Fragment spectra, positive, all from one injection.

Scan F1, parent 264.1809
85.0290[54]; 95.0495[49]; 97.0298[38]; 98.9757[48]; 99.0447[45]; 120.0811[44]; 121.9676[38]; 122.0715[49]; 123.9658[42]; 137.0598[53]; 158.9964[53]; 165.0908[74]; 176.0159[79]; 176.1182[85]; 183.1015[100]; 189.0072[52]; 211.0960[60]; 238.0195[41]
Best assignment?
Ion formula probably C12H26NO5+. Another ion of the same compound would help confirm this. Retention 0.6 min.

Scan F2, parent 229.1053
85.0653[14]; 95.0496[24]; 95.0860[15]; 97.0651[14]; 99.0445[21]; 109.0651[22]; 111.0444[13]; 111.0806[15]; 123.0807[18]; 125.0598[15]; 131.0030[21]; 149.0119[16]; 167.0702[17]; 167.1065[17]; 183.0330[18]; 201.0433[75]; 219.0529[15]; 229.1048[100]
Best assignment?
By mass alone: 125.0598 C7H9O2+, 111.0806 C7H11O+, 85.0653 C5H9O+. Retention 0.6 min.

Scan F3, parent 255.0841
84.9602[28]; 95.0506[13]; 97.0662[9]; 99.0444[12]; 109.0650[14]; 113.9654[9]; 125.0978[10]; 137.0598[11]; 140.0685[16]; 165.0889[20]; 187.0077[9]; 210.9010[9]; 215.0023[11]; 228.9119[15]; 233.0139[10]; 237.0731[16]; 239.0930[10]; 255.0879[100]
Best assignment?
Precursor loses H2O to 237.0731. By mass alone: 109.0650 C7H9O+, 99.0444 C5H7O2+. Retention 0.6 min.

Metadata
Listed for the study as a whole: Homo sapiens, environmental samples
MS platform: Orbitrap (Q-Exactive)
Study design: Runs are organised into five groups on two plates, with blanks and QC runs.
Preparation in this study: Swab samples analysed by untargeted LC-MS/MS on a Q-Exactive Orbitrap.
Material: swab
Accession: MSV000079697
